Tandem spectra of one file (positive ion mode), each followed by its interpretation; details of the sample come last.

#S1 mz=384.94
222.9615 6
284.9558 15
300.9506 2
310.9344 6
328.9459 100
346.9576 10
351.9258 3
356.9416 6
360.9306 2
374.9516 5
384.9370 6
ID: Likely inorganic or metal-containing ion. (p = 0.80). Eluted at 0.9 min.

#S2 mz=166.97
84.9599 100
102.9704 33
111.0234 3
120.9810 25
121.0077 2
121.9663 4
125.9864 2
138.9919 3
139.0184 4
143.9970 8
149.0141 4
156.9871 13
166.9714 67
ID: Likely inorganic or metal-containing ion. (p = 0.80). Eluted at 1.0 min.

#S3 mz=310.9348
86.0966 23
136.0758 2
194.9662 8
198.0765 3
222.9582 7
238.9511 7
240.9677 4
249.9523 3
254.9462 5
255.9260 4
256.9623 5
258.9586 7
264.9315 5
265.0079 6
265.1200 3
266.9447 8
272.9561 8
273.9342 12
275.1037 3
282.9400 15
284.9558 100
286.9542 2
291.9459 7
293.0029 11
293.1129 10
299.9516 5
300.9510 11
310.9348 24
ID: Likely inorganic or metal-containing ion. (p = 0.80). Eluted at 1.3 min.

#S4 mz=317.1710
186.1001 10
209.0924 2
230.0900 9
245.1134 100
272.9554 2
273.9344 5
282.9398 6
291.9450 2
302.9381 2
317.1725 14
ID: Unassigned. Eluted at 1.1 min.

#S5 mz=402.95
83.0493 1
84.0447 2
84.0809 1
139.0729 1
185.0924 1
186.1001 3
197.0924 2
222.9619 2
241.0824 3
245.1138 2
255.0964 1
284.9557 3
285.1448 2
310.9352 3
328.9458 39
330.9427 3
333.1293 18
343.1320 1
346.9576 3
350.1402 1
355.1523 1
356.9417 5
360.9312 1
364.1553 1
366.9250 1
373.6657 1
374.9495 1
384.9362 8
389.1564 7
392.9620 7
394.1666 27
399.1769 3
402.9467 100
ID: Likely inorganic or metal-containing ion. This scan alone may not settle the call. (p = 0.78). Eluted at 0.8 min.

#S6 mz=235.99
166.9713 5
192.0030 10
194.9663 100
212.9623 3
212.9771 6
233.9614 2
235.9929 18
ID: Likely inorganic or metal-containing ion. (p = 0.80). Eluted at 1.1 min.

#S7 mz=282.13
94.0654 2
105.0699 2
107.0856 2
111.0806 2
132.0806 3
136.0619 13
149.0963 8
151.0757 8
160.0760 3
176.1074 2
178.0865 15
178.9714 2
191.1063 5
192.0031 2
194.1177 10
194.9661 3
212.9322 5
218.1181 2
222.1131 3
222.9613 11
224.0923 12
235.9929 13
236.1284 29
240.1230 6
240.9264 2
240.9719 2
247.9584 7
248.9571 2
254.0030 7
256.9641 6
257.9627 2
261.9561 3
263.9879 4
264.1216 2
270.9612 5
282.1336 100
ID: Low-mass fragments fit 136.0619 C5H6N5+, 132.0806 C9H10N+, 111.0806 C7H11O+, 107.0856 C8H11+, 105.0699 C8H9+, 94.0654 C6H8N+. Commonly read as 136.0619 (protonated adenine), though other structures fit. Eluted at 1.1 min.

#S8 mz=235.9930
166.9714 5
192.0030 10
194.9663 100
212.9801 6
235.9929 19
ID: Likely inorganic or metal-containing ion. (p = 0.80). Eluted at 1.0 min.

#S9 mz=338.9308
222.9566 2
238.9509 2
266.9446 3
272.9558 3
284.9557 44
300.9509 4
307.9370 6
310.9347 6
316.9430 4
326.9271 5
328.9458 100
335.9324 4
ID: Likely inorganic or metal-containing ion. (p = 0.80). Eluted at 0.9 min.

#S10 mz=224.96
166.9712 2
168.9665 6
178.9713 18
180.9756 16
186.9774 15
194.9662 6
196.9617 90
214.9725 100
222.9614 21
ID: Likely inorganic or metal-containing ion. (p = 0.80). Eluted at 1.1 min.

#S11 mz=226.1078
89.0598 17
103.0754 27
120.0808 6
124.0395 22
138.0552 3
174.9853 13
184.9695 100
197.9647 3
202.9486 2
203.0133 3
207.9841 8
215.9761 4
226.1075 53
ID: Low-mass fragments fit 124.0395 C6H6NO2+, 120.0808 C8H10N+, 103.0754 C5H11O2+, 89.0598 C4H9O2+. Commonly read as 89.0598 (polyethylene glycol unit), though other structures fit. Eluted at 1.0 min.

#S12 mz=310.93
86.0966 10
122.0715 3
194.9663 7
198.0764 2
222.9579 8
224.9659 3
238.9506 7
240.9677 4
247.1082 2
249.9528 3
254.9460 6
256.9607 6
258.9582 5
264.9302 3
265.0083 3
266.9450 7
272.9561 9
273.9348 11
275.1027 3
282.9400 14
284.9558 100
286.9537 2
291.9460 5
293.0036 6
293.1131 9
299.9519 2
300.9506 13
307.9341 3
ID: Likely inorganic or metal-containing ion. (p = 0.80). Eluted at 1.2 min.

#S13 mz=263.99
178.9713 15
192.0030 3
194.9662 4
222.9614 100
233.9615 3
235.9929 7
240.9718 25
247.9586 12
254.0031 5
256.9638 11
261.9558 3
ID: Likely inorganic or metal-containing ion. (p = 0.80). Eluted at 1.1 min.

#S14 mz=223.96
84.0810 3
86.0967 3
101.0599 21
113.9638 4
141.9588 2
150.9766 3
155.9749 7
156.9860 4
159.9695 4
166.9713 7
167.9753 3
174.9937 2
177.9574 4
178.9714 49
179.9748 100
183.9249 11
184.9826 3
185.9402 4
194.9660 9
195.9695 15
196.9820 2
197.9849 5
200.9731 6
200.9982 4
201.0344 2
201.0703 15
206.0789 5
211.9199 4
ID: Likely inorganic or metal-containing ion. (p = 0.80). Eluted at 1.0 min.

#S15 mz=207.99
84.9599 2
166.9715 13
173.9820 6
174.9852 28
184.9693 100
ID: Likely inorganic or metal-containing ion. (p = 0.80). Eluted at 1.0 min.

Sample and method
Species named by the depositors: Pseudonitzschia
Instrument: Q-Exactive
Setting: coastal seawater site
Material: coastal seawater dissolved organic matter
Extract: unfiltered
Title: Pseudonitzschia Metabolomes
